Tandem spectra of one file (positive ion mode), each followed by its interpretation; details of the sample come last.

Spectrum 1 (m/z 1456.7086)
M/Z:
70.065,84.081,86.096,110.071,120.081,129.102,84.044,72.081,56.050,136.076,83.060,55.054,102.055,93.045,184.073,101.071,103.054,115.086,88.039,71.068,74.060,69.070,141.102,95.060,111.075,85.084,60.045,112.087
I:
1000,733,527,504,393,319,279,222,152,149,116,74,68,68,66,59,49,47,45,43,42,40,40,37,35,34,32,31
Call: Small ions: 136.076 C8H10NO+, 129.102 C6H13N2O+, 120.081 C8H10N+, 110.071 C5H8N3+, 102.055 C4H8NO2+, 101.071 C4H9N2O+, 93.045 C5H5N2+, 86.096 C5H12N+, 84.081 C5H10N+, 84.044 C4H6NO+, 83.060 C4H7N2+, 72.081 C4H10N+, 70.065 C4H8N+, 56.050 C3H6N+, 55.054 C4H7+. Often a marker: 120.081 (phenylalanine immonium), 110.071 (histidine immonium), 84.081 (lysine or pipecolate immonium); isomers are possible. No formula scored well. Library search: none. Elutes at 5.0 min.

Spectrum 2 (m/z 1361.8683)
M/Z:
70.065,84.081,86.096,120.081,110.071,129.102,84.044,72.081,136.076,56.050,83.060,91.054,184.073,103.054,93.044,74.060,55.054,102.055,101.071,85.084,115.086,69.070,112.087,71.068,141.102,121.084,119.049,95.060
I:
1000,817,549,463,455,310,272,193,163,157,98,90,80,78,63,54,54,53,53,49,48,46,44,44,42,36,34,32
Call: Small ions: 136.076 C8H10NO+, 129.102 C6H13N2O+, 120.081 C8H10N+, 110.071 C5H8N3+, 103.054 C8H7+, 102.055 C4H8NO2+, 101.071 C4H9N2O+, 93.044 C5H5N2+, 91.054 C7H7+, 86.096 C5H12N+, 84.081 C5H10N+, 84.044 C4H6NO+, 83.060 C4H7N2+, 74.060 C3H8NO+, 72.081 C4H10N+, 70.065 C4H8N+, 56.050 C3H6N+, 55.054 C4H7+. Often a marker: 136.076 (tyrosine immonium), 120.081 (phenylalanine immonium), 110.071 (histidine immonium); isomers are possible. No formula scored well. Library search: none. Elutes at 5.0 min.

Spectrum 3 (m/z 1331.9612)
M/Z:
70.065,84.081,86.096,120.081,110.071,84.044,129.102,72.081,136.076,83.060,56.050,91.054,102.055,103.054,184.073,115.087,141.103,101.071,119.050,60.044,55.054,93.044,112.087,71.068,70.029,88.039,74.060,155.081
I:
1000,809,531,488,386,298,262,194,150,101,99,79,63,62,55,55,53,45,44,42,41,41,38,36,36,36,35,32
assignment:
C4H8N+,C5H10N+,C5H12N+,C8H10N+,C5H8N3+,C4H6NO+,C6H13N2O+,C4H10N+,C8H10NO+,C4H7N2+,C3H6N+,C7H7+,C4H8NO2+,C8H7+,-,C5H11N2O+,C7H13N2O+,C4H9N2O+,C8H7O+,C2H6NO+,C4H7+,C5H5N2+,-,-,-,-,-,-
Call: Ion formula probably C69H127N12O13+. Elutes at 5.1 min.

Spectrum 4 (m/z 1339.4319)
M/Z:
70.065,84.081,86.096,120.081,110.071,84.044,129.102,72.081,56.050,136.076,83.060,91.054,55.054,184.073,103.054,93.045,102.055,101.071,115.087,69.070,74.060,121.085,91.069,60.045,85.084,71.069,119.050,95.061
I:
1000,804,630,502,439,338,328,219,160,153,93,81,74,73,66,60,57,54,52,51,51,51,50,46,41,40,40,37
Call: Small ions: 136.076 C8H10NO+, 129.102 C6H13N2O+, 120.081 C8H10N+, 115.087 C5H11N2O+, 110.071 C5H8N3+, 103.054 C8H7+, 102.055 C4H8NO2+, 101.071 C4H9N2O+, 93.045 C5H5N2+, 91.054 C7H7+, 86.096 C5H12N+, 84.081 C5H10N+, 84.044 C4H6NO+, 83.060 C4H7N2+, 74.060 C3H8NO+, 72.081 C4H10N+, 70.065 C4H8N+, 69.070 C5H9+, 56.050 C3H6N+, 55.054 C4H7+. Often a marker: 136.076 (tyrosine immonium), 120.081 (phenylalanine immonium), 110.071 (histidine immonium); isomers are possible. No formula scored well. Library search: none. Elutes at 5.1 min.

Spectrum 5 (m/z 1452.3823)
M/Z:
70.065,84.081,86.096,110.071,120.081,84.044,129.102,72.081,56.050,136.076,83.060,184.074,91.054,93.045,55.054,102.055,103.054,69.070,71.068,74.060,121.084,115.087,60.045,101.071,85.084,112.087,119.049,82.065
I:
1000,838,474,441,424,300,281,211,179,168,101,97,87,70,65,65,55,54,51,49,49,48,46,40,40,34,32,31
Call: Small ions: 136.076 C8H10NO+, 129.102 C6H13N2O+, 120.081 C8H10N+, 110.071 C5H8N3+, 103.054 C8H7+, 102.055 C4H8NO2+, 93.045 C5H5N2+, 91.054 C7H7+, 86.096 C5H12N+, 84.081 C5H10N+, 84.044 C4H6NO+, 83.060 C4H7N2+, 72.081 C4H10N+, 70.065 C4H8N+, 69.070 C5H9+, 56.050 C3H6N+, 55.054 C4H7+. Often a marker: 136.076 (tyrosine immonium), 120.081 (phenylalanine immonium), 110.071 (histidine immonium); isomers are possible. No formula scored well. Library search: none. Elutes at 5.1 min.

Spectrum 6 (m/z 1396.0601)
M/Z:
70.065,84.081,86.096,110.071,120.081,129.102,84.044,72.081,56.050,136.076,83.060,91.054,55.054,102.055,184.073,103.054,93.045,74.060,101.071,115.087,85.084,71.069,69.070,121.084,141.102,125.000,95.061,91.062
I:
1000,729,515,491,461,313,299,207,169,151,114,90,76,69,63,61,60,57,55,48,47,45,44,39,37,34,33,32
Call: Small ions: 136.076 C8H10NO+, 129.102 C6H13N2O+, 120.081 C8H10N+, 110.071 C5H8N3+, 103.054 C8H7+, 102.055 C4H8NO2+, 101.071 C4H9N2O+, 93.045 C5H5N2+, 91.054 C7H7+, 86.096 C5H12N+, 84.081 C5H10N+, 84.044 C4H6NO+, 83.060 C4H7N2+, 74.060 C3H8NO+, 72.081 C4H10N+, 70.065 C4H8N+, 56.050 C3H6N+, 55.054 C4H7+. Often a marker: 136.076 (tyrosine immonium), 120.081 (phenylalanine immonium), 110.071 (histidine immonium); isomers are possible. No formula scored well. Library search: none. Elutes at 5.1 min.

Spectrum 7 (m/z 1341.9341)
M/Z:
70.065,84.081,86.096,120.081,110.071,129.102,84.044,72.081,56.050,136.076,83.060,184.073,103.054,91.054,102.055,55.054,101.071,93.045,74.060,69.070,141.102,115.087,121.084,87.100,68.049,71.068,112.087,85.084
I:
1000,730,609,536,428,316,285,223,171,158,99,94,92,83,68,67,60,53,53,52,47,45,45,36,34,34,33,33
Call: Small ions: 136.076 C8H10NO+, 129.102 C6H13N2O+, 120.081 C8H10N+, 110.071 C5H8N3+, 103.054 C8H7+, 102.055 C4H8NO2+, 101.071 C4H9N2O+, 93.045 C5H5N2+, 91.054 C7H7+, 86.096 C5H12N+, 84.081 C5H10N+, 84.044 C4H6NO+, 83.060 C4H7N2+, 74.060 C3H8NO+, 72.081 C4H10N+, 70.065 C4H8N+, 69.070 C5H9+, 56.050 C3H6N+, 55.054 C4H7+. Often a marker: 136.076 (tyrosine immonium), 120.081 (phenylalanine immonium), 110.071 (histidine immonium); isomers are possible. No formula scored well. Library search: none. Elutes at 5.1 min.

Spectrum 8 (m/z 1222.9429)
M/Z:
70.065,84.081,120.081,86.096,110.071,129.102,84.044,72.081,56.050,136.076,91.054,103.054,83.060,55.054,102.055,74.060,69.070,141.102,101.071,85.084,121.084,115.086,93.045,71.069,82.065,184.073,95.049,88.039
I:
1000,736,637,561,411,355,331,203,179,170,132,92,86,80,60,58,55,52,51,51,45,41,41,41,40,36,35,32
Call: Small ions: 141.102 C7H13N2O+, 136.076 C8H10NO+, 129.102 C6H13N2O+, 120.081 C8H10N+, 110.071 C5H8N3+, 103.054 C8H7+, 102.055 C4H8NO2+, 101.071 C4H9N2O+, 91.054 C7H7+, 86.096 C5H12N+, 84.081 C5H10N+, 84.044 C4H6NO+, 83.060 C4H7N2+, 74.060 C3H8NO+, 72.081 C4H10N+, 70.065 C4H8N+, 69.070 C5H9+, 56.050 C3H6N+, 55.054 C4H7+. Often a marker: 136.076 (tyrosine immonium), 120.081 (phenylalanine immonium), 110.071 (histidine immonium); isomers are possible. No formula scored well. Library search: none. Elutes at 5.1 min.

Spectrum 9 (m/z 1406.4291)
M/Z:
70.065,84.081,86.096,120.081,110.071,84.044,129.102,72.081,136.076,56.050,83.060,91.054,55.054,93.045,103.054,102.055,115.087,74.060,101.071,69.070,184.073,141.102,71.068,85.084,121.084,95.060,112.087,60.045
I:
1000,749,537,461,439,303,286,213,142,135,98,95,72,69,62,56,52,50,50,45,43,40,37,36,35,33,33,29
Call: Small ions: 136.076 C8H10NO+, 129.102 C6H13N2O+, 120.081 C8H10N+, 115.087 C5H11N2O+, 110.071 C5H8N3+, 103.054 C8H7+, 102.055 C4H8NO2+, 101.071 C4H9N2O+, 93.045 C5H5N2+, 91.054 C7H7+, 86.096 C5H12N+, 84.081 C5H10N+, 84.044 C4H6NO+, 83.060 C4H7N2+, 74.060 C3H8NO+, 72.081 C4H10N+, 70.065 C4H8N+, 56.050 C3H6N+, 55.054 C4H7+. Often a marker: 120.081 (phenylalanine immonium), 110.071 (histidine immonium), 84.081 (lysine or pipecolate immonium); isomers are possible. No formula scored well. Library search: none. Elutes at 5.1 min.

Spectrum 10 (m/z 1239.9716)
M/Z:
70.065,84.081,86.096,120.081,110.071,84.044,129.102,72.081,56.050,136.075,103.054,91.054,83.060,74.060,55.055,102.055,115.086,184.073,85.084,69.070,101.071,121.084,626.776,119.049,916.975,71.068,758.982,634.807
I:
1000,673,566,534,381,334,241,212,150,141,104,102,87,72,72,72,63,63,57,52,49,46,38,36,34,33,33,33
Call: Small ions: 136.075 C8H10NO+, 129.102 C6H13N2O+, 120.081 C8H10N+, 115.086 C5H11N2O+, 110.071 C5H8N3+, 103.054 C8H7+, 102.055 C4H8NO2+, 91.054 C7H7+, 86.096 C5H12N+, 84.081 C5H10N+, 84.044 C4H6NO+, 83.060 C4H7N2+, 74.060 C3H8NO+, 72.081 C4H10N+, 70.065 C4H8N+, 69.070 C5H9+, 56.050 C3H6N+, 55.055 C4H7+. Often a marker: 120.081 (phenylalanine immonium), 110.071 (histidine immonium), 84.081 (lysine or pipecolate immonium); isomers are possible. No formula scored well. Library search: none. Elutes at 5.1 min.

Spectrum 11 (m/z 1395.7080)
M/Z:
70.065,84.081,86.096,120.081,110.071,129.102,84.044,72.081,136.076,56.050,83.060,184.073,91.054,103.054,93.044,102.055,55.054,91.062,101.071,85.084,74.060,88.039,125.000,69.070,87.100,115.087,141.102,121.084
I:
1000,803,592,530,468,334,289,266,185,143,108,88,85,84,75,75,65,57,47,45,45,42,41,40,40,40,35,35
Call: Small ions: 136.076 C8H10NO+, 129.102 C6H13N2O+, 120.081 C8H10N+, 110.071 C5H8N3+, 103.054 C8H7+, 102.055 C4H8NO2+, 93.044 C5H5N2+, 91.054 C7H7+, 86.096 C5H12N+, 84.081 C5H10N+, 84.044 C4H6NO+, 83.060 C4H7N2+, 72.081 C4H10N+, 70.065 C4H8N+, 56.050 C3H6N+, 55.054 C4H7+. Often a marker: 136.076 (tyrosine immonium), 120.081 (phenylalanine immonium), 110.071 (histidine immonium); isomers are possible. No formula scored well. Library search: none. Elutes at 5.1 min.

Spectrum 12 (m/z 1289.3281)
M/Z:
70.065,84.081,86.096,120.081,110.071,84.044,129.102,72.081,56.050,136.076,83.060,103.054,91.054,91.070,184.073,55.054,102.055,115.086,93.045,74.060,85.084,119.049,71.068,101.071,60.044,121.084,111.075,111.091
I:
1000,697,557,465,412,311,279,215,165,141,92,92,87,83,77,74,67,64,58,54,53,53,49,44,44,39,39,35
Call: Small ions: 136.076 C8H10NO+, 129.102 C6H13N2O+, 120.081 C8H10N+, 115.086 C5H11N2O+, 110.071 C5H8N3+, 103.054 C8H7+, 102.055 C4H8NO2+, 93.045 C5H5N2+, 91.054 C7H7+, 86.096 C5H12N+, 84.081 C5H10N+, 84.044 C4H6NO+, 83.060 C4H7N2+, 74.060 C3H8NO+, 72.081 C4H10N+, 70.065 C4H8N+, 56.050 C3H6N+, 55.054 C4H7+. Often a marker: 120.081 (phenylalanine immonium), 110.071 (histidine immonium), 84.081 (lysine or pipecolate immonium); isomers are possible. No formula scored well. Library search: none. Elutes at 5.1 min.

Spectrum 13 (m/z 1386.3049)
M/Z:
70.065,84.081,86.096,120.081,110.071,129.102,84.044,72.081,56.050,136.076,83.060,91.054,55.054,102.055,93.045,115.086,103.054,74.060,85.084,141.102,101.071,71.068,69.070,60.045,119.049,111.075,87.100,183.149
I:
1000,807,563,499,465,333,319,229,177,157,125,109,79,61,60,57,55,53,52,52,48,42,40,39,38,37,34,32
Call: Small ions: 141.102 C7H13N2O+, 136.076 C8H10NO+, 129.102 C6H13N2O+, 120.081 C8H10N+, 115.086 C5H11N2O+, 110.071 C5H8N3+, 103.054 C8H7+, 102.055 C4H8NO2+, 93.045 C5H5N2+, 91.054 C7H7+, 86.096 C5H12N+, 84.081 C5H10N+, 84.044 C4H6NO+, 83.060 C4H7N2+, 74.060 C3H8NO+, 72.081 C4H10N+, 70.065 C4H8N+, 56.050 C3H6N+, 55.054 C4H7+. Often a marker: 136.076 (tyrosine immonium), 120.081 (phenylalanine immonium), 110.071 (histidine immonium); isomers are possible. No formula scored well. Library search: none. Elutes at 5.1 min.

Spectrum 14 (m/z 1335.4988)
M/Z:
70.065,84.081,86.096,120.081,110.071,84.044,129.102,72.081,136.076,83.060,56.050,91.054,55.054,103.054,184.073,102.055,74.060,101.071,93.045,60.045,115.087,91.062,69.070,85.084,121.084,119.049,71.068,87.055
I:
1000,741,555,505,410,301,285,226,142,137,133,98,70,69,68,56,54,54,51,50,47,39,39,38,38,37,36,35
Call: Small ions: 136.076 C8H10NO+, 129.102 C6H13N2O+, 120.081 C8H10N+, 110.071 C5H8N3+, 103.054 C8H7+, 102.055 C4H8NO2+, 101.071 C4H9N2O+, 93.045 C5H5N2+, 91.054 C7H7+, 86.096 C5H12N+, 84.081 C5H10N+, 84.044 C4H6NO+, 83.060 C4H7N2+, 74.060 C3H8NO+, 72.081 C4H10N+, 70.065 C4H8N+, 60.045 C2H6NO+, 56.050 C3H6N+, 55.054 C4H7+. Often a marker: 120.081 (phenylalanine immonium), 110.071 (histidine immonium), 84.081 (lysine or pipecolate immonium); isomers are possible. No formula scored well. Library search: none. Elutes at 5.1 min.

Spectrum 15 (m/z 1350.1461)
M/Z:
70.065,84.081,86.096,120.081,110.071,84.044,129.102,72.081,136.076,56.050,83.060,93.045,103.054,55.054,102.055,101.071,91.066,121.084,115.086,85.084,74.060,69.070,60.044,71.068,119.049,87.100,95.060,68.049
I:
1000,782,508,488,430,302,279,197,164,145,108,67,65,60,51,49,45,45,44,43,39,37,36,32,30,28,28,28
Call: Small ions: 136.076 C8H10NO+, 129.102 C6H13N2O+, 120.081 C8H10N+, 110.071 C5H8N3+, 103.054 C8H7+, 102.055 C4H8NO2+, 93.045 C5H5N2+, 86.096 C5H12N+, 84.081 C5H10N+, 84.044 C4H6NO+, 83.060 C4H7N2+, 72.081 C4H10N+, 70.065 C4H8N+, 56.050 C3H6N+, 55.054 C4H7+. Often a marker: 136.076 (tyrosine immonium), 120.081 (phenylalanine immonium), 110.071 (histidine immonium); isomers are possible. No formula scored well. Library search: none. Elutes at 5.1 min.

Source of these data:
Species: Mus musculus
Acquired on: Q Exactive
Extract: 70% methanol
Material: blood serum
Study: BAAT knockout mouse metabolome
Keywords: Mouse, bile acid, BAAT
